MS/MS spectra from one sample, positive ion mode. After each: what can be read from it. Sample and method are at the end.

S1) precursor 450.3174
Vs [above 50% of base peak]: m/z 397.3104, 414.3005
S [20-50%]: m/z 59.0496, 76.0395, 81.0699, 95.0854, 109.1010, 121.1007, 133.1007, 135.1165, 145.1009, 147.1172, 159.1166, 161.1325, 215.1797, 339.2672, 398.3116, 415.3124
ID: The ion is C26H44NO5+. Class: Steroids and steroid derivatives. It comes off at 4.5 min.
Fragment ions: 59.0496 C3H7O+ | 76.0395 C2H6NO2+ | 81.0699 C6H9+ | 95.0854 C7H11+ | 109.1010 C8H13+ | 121.1007 C9H13+ | 133.1007 C10H13+ | 135.1165 C10H15+ | 145.1009 C11H13+ | 147.1172 C11H15+ | 159.1166 C12H15+ | 161.1325 C12H17+ | 215.1797 C16H23+ | 339.2672 C24H35O+ | 414.3005 C26H40NO3+ (2 H2O lost)

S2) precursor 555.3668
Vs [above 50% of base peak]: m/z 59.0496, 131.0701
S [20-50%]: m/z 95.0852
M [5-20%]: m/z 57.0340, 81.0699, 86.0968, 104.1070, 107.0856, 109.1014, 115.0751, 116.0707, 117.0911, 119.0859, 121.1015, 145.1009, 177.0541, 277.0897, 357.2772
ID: Small ions: 145.1009 C11H13+, 121.1015 C9H13+, 119.0859 C9H11+, 117.0911 C6H13O2+, 116.0707 C5H10NO2+, 109.1014 C8H13+, 107.0856 C8H11+, 104.1070 C5H14NO+, 95.0852 C7H11+, 86.0968 C5H12N+, 81.0699 C6H9+, 59.0496 C3H7O+, 57.0340 C3H5O+. Formula: undetermined. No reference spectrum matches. It comes off at 4.4 min.

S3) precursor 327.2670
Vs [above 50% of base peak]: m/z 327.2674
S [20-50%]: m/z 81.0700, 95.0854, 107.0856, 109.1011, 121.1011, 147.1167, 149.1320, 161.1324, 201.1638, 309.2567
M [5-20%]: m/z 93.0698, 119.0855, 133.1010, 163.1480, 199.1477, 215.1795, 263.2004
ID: Tentative composition C23H35O+. This scan alone may not settle the call. It comes off at 4.5 min.
Fragment ions: 81.0700 C6H9+ | 93.0698 C7H9+ | 95.0854 C7H11+ | 107.0856 C8H11+ | 109.1011 C8H13+ | 119.0855 C9H11+ | 121.1011 C9H13+ | 133.1010 C10H13+ | 147.1167 C11H15+ | 149.1320 C11H17+ | 161.1324 C12H17+ | 163.1480 C12H19+ | 199.1477 C15H19+ | 201.1638 C15H21+ | 215.1795 C16H23+ | 309.2567 C23H33+ (H2O lost) | 327.2674 C23H35O+ precursor

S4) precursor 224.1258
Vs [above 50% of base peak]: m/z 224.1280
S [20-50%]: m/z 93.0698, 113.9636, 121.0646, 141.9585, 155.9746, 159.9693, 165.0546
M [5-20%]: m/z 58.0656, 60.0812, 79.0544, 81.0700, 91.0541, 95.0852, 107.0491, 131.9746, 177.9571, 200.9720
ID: Small ions: 95.0852 C7H11+, 81.0700 C6H9+, 60.0812 C3H10N+, 58.0656 C3H8N+. Formula: undetermined. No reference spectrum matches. It comes off at 4.4 min.

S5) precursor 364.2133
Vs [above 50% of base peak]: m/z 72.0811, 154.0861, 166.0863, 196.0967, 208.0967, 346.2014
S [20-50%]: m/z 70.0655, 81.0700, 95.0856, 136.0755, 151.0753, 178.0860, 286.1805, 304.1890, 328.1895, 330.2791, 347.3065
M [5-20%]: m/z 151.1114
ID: Likely formula C20H29NO5 ([M+H]+, ion C20H30NO5+). It comes off at 4.1 min.
Fragment ions: 70.0655 C4H8N+ | 72.0811 C4H10N+ | 81.0700 C6H9+ | 95.0856 C7H11+ | 136.0755 C8H10NO+ | 151.0753 C9H11O2+ | 151.1114 C10H15O+ | 154.0861 C8H12NO2+ | 166.0863 C9H12NO2+ | 178.0860 C10H12NO2+ | 196.0967 C10H14NO3+ | 208.0967 C11H14NO3+ | 286.1805 C18H24NO2+ (C2H6O3 lost) | 304.1890 C18H26NO3+ (C2H4O2 lost) | 328.1895 C20H26NO3+ (2 H2O lost) | 346.2014 C20H28NO4+ (H2O lost)

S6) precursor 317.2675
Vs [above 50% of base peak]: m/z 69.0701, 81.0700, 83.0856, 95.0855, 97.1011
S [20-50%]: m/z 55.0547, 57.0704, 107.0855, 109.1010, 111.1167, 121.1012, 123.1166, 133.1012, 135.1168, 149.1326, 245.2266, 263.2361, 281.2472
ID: [M+H]+ of C18H36O4; probably 9,10-Dihydroxystearic acid, CCCCCCCCC(O)C(O)CCCCCCCC(=O)O or a near isomer. Class: Fatty Acyls. It comes off at 4.5 min.
Fragment ions: 55.0547 C4H7+ | 57.0704 C4H9+ | 69.0701 C5H9+ | 81.0700 C6H9+ | 83.0856 C6H11+ | 95.0855 C7H11+ | 97.1011 C7H13+ | 107.0855 C8H11+ | 109.1010 C8H13+ | 111.1167 C8H15+ | 121.1012 C9H13+ | 123.1166 C9H15+ | 133.1012 C10H13+ | 135.1168 C10H15+ | 149.1326 C11H17+ | 245.2266 C18H29+ (H8O4 lost) | 263.2361 C18H31O+ (3 H2O lost) | 281.2472 C18H33O2+ (2 H2O lost)

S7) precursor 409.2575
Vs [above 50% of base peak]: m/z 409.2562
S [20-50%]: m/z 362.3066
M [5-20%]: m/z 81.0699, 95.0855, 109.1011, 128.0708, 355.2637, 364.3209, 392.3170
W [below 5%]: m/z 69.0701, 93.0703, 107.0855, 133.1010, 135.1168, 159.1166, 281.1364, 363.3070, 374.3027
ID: Small ions: 159.1166 C12H15+, 135.1168 C10H15+, 133.1010 C10H13+, 128.0708 C6H10NO2+, 109.1011 C8H13+, 107.0855 C8H11+, 95.0855 C7H11+, 93.0703 C7H9+, 81.0699 C6H9+, 69.0701 C5H9+. Formula: undetermined. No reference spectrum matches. It comes off at 4.4 min.

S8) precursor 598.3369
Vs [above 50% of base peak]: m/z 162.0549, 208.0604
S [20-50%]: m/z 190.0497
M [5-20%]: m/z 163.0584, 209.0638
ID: Ranked ion formulas (unconfirmed): C31H52NO8S+ (score 0.17, explains 100%). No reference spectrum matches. It comes off at 4.5 min.

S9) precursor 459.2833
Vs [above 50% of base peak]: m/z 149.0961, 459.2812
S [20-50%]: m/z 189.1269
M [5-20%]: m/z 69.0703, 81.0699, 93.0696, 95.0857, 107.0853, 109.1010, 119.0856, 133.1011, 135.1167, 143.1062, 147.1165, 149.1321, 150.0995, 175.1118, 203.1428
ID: Small ions: 149.1321 C11H17+, 149.0961 C10H13O+, 147.1165 C11H15+, 135.1167 C10H15+, 133.1011 C10H13+, 119.0856 C9H11+, 109.1010 C8H13+, 107.0853 C8H11+, 95.0857 C7H11+, 93.0696 C7H9+, 81.0699 C6H9+, 69.0703 C5H9+. Ranked ion formulas (unconfirmed): C26H39N2O5+ (score 0.15, explains 100%). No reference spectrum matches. It comes off at 4.4 min.

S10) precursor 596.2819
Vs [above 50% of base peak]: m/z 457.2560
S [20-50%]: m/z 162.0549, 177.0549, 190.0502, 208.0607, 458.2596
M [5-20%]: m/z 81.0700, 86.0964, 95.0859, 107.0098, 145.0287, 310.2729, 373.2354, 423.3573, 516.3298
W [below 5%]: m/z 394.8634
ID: Tentative composition C28H47NNaO9S+. Another ion of the same compound would help confirm this. It comes off at 4.5 min.
Fragment ions: 81.0700 C6H9+ | 86.0964 C5H12N+ | 95.0859 C7H11+ | 107.0098 C4H4NaO2+ | 162.0549 C9H8NO2+ | 177.0549 C10H9O3+ | 208.0607 C10H10NO4+ | 516.3298 C28H47NNaO6+ (SO3 lost)

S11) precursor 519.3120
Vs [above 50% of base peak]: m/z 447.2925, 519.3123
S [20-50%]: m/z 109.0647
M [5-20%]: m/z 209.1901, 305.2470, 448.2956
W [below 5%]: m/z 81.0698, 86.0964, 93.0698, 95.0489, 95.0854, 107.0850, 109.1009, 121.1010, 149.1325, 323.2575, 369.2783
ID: Tentative composition C24H48NaO10+. Another ion of the same compound would help confirm this. It comes off at 4.0 min.
Fragment ions: 81.0698 C6H9+ | 93.0698 C7H9+ | 95.0489 C6H7O+ | 95.0854 C7H11+ | 107.0850 C8H11+ | 109.0647 C7H9O+ | 109.1009 C8H13+ | 121.1010 C9H13+ | 149.1325 C11H17+ | 209.1901 C14H25O+ | 519.3123 C24H48NaO10+ precursor

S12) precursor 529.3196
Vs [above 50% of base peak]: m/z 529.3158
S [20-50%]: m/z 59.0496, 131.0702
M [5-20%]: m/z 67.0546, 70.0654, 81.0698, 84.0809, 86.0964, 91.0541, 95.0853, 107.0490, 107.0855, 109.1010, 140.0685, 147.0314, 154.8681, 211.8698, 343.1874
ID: Small ions: 109.1010 C8H13+, 107.0855 C8H11+, 95.0853 C7H11+, 91.0541 C7H7+, 86.0964 C5H12N+, 84.0809 C5H10N+, 81.0698 C6H9+, 70.0654 C4H8N+, 67.0546 C5H7+, 59.0496 C3H7O+. Commonly read as 91.0541 (benzyl or tropylium), 86.0964 (leucine or isoleucine immonium), 84.0809 (lysine or pipecolate immonium), though other structures fit. Formula: undetermined. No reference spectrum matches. It comes off at 4.2 min.

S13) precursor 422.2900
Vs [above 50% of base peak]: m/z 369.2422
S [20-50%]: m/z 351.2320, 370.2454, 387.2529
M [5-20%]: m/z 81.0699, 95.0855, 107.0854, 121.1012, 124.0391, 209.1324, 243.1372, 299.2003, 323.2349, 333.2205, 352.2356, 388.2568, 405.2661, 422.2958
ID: [M+NH4]+ of C24H36O5; a weak lead is 3a-7,12-diketo-cholanic-acid, CC(CCC(=O)O)C1CCC2C3C(=O)CC4CC(O)CCC4(C)C3CC(=O)C12C or something close to it. It comes off at 4.1 min.
Fragment ions: 81.0699 C6H9+ | 95.0855 C7H11+ | 107.0854 C8H11+ | 121.1012 C9H13+ | 209.1324 C16H17+ | 323.2349 C23H31O+ (CH9NO4 lost) | 333.2205 C24H29O+ (H11NO4 lost) | 351.2320 C24H31O2+ (H9NO3 lost) | 369.2422 C24H33O3+ (2 H2O + NH3 lost) | 387.2529 C24H35O4+ (H2O + NH3 lost)
Ranked candidates for C24H36O5 [M+NH4]+: 0.45 3a-7,12-diketo-cholanic-acid, CC(CCC(=O)O)C1CCC2C3C(=O)CC4CC(O)CCC4(C)C3CC(=O)C12C | 0.55 other

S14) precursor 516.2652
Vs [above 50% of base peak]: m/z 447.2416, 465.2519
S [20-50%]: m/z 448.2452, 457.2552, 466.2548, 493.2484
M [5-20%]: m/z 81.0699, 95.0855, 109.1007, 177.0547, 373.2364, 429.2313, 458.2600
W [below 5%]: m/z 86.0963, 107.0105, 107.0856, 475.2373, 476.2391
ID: Small ions: 109.1007 C8H13+, 95.0855 C7H11+, 81.0699 C6H9+. Formula: undetermined. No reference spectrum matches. It comes off at 4.6 min.

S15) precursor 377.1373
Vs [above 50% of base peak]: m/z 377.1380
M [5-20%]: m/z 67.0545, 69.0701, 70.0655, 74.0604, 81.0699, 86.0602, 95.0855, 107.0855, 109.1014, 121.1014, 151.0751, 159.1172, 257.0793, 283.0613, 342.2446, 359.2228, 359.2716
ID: Small ions: 159.1172 C12H15+, 121.1014 C9H13+, 109.1014 C8H13+, 107.0855 C8H11+, 95.0855 C7H11+, 86.0602 C4H8NO+, 81.0699 C6H9+, 74.0604 C3H8NO+, 70.0655 C4H8N+, 69.0701 C5H9+, 67.0545 C5H7+. Commonly read as 70.0655 (proline immonium), though other structures fit. Formula: undetermined. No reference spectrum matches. It comes off at 4.1 min.

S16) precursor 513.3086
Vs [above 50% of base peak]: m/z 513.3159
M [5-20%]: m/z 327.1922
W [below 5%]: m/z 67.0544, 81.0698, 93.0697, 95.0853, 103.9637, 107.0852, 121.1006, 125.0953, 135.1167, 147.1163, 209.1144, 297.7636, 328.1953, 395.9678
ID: Small ions: 147.1163 C11H15+, 135.1167 C10H15+, 121.1006 C9H13+, 107.0852 C8H11+, 95.0853 C7H11+, 93.0697 C7H9+, 81.0698 C6H9+, 67.0544 C5H7+. Formula: undetermined. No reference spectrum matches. It comes off at 4.6 min.

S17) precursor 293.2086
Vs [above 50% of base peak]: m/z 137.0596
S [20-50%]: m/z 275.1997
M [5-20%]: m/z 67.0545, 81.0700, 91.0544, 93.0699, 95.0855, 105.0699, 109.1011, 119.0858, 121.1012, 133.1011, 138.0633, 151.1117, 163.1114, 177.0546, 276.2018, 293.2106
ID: Small ions: 109.1011 C8H13+, 95.0855 C7H11+, 93.0699 C7H9+, 91.0544 C7H7+, 81.0700 C6H9+, 67.0545 C5H7+. Ranked ion formulas (unconfirmed): C16H30NaO3+ (score 0.13, explains 77%). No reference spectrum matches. It comes off at 4.1 min.

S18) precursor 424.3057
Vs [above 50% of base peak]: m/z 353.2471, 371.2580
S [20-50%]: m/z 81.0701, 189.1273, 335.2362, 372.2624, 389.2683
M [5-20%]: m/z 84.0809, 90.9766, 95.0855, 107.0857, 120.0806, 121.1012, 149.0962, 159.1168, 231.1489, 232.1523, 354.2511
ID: Likely formula C24H38O5 ([M+NH4]+, ion C24H42NO5+). Class: Steroids and steroid derivatives. It comes off at 4.6 min.
Fragment ions: 81.0701 C6H9+ | 95.0855 C7H11+ | 107.0857 C8H11+ | 121.1012 C9H13+ | 149.0962 C10H13O+ | 159.1168 C12H15+ | 189.1273 C13H17O+ | 335.2362 C24H31O+ (H11NO4 lost) | 353.2471 C24H33O2+ (H9NO3 lost) | 371.2580 C24H35O3+ (2 H2O + NH3 lost) | 389.2683 C24H37O4+ (H2O + NH3 lost)
Ranked candidates for C24H38O5 [M+NH4]+: 0.30 3-Dehydrocholic acid, CC(CCC(=O)O)C1CCC2C3C(O)CC4CC(=O)CCC4(C)C3CC(O)C12C | 0.12 6alpha,7alpha-Dihydroxy-3-oxo-5beta-cholan-24-oic Acid, CC(CCC(=O)O)C1CCC2C3C(O)C(O)C4CC(=O)CCC4(C)C3CCC12C | 0.05 6beta,12alpha-Dihydroxy-3-oxo-5beta-cholan-24-oic Acid, CC(CCC(=O)O)C1CCC2C3CC(O)C4CC(=O)CCC4(C)C3CC(O)C12C | 0.05 2beta,3beta-Dihydroxy-6-oxo-5alpha-cholan-24-oic Acid, CC(CCC(=O)O)C1CCC2C3CC(=O)C4CC(O)C(O)CC4(C)C3CCC12C | 0.03 CC(CCC(=O)O)C1CCC2C3C(O)CC4CC(O)CCC4(C)C3C(=O)CC12C | 0.45 other

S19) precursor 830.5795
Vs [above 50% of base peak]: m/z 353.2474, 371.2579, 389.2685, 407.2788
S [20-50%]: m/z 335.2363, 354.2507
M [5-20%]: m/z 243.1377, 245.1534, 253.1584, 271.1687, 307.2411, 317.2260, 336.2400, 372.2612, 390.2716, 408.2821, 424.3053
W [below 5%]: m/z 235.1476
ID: [2M+NH4]+ of C24H38O5; probably 3-Dehydrocholic acid, CC(CCC(=O)O)C1CCC2C3C(O)CC4CC(=O)CCC4(C)C3CC(O)C12C or a near isomer. Class: Steroids and steroid derivatives. Another ion of the same compound would help confirm this. It comes off at 4.0 min.
Fragment ions: 235.1476 C18H19+ | 243.1377 C16H19O2+ | 245.1534 C16H21O2+ | 253.1584 C18H21O+ | 271.1687 C18H23O2+ | 307.2411 C23H31+ | 317.2260 C24H29+ | 335.2363 C24H31O+ | 353.2474 C24H33O2+ | 371.2579 C24H35O3+ | 389.2685 C24H37O4+ | 407.2788 C24H39O5+ | 424.3053 C24H42NO5+

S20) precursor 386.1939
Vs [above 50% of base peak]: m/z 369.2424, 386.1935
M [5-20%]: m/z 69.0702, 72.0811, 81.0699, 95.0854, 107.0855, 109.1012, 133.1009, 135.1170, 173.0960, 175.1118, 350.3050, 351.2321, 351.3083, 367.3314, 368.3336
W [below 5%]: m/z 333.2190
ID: The ion is C20H29NNaO5+. Another ion of the same compound would help confirm this. It comes off at 4.1 min.

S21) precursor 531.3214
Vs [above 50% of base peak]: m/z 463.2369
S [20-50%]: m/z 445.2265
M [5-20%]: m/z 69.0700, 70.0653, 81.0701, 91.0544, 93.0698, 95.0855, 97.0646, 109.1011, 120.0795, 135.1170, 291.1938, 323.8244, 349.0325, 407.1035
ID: Small ions: 135.1170 C10H15+, 109.1011 C8H13+, 95.0855 C7H11+, 93.0698 C7H9+, 91.0544 C7H7+, 81.0701 C6H9+, 70.0653 C4H8N+, 69.0700 C5H9+. Formula: undetermined. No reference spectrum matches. It comes off at 4.2 min.

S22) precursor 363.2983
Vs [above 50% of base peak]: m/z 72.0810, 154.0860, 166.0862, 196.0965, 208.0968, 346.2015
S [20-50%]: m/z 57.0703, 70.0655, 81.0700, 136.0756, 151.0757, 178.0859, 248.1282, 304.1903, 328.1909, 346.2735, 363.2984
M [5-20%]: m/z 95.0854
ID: Tentative composition C22H39N2O2+. This scan alone may not settle the call. It comes off at 4.1 min.
Fragment ions: 57.0703 C4H9+ | 70.0655 C4H8N+ | 72.0810 C4H10N+ | 81.0700 C6H9+ | 95.0854 C7H11+ | 136.0756 C8H10NO+ | 151.0757 C9H11O2+ | 154.0860 C8H12NO2+ | 166.0862 C9H12NO2+ | 178.0859 C10H12NO2+ | 346.2735 C22H36NO2+ (NH3 lost) | 363.2984 C22H39N2O2+ precursor

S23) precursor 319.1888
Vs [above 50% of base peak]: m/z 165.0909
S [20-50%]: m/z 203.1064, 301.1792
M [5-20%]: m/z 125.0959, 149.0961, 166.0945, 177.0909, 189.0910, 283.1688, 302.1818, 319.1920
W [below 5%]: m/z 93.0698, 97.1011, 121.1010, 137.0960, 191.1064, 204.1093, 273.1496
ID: Likely formula C19H26O4 ([M+H]+, ion C19H27O4+). It comes off at 4.3 min.
Fragment ions: 93.0698 C7H9+ | 97.1011 C7H13+ | 121.1010 C9H13+ | 125.0959 C8H13O+ | 137.0960 C9H13O+ | 149.0961 C10H13O+ | 165.0909 C10H13O2+ | 177.0909 C11H13O2+ | 189.0910 C12H13O2+ | 191.1064 C12H15O2+ | 203.1064 C13H15O2+ | 273.1496 C17H21O3+ (C2H6O lost) | 283.1688 C19H23O2+ (2 H2O lost) | 301.1792 C19H25O3+ (H2O lost) | 319.1920 C19H27O4+ precursor
Ranked candidates for C19H26O4 [M+H]+: 0.12 Cc1c(C)c2c(c(C)c1O)C=CC(C)(CCCC(C)C(=O)O)O2 (in silico) | 0.88 other

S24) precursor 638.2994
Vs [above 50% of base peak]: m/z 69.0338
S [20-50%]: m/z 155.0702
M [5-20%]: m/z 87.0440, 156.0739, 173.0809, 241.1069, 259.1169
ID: Likely CC(O)CC(=O)OC(C)CC(=O)OC(C)CC(=O)OC(C)CC(=O)OC(C)CC(=O)OC(C)CC(=O)OC(C)CC(=O)O (C28H44O15, [M+NH4]+). Class: Carboxylic acids and derivatives. It comes off at 4.4 min.
Fragment ions: 69.0338 C4H5O+ | 87.0440 C4H7O2+ | 155.0702 C8H11O3+ | 173.0809 C8H13O4+ | 241.1069 C12H17O5+ | 259.1169 C12H19O6+
Ranked candidates for C28H44O15 [M+NH4]+: 0.77 CC(O)CC(=O)OC(C)CC(=O)OC(C)CC(=O)OC(C)CC(=O)OC(C)CC(=O)OC(C)CC(=O)OC(C)CC(=O)O | 0.23 other

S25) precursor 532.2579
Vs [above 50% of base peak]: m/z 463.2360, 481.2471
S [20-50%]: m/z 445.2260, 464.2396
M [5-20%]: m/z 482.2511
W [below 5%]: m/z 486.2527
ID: Ranked ion formulas (unconfirmed): C25H42NO9S+ (score 0.18, explains 95%). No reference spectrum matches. It comes off at 4.2 min.

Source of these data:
Organism: Mus musculus
Mass spectrometer: Q Exactive
Study design: Male C57BL/6N mice were exposed to five days of sleep disruption followed by recovery sleep, and fecal metabolomes were compared with control mice at baseline and at days 2 and 4 of recovery. The study asks whether sleep disruption changes the fecal metabolome and microbiome.
Sample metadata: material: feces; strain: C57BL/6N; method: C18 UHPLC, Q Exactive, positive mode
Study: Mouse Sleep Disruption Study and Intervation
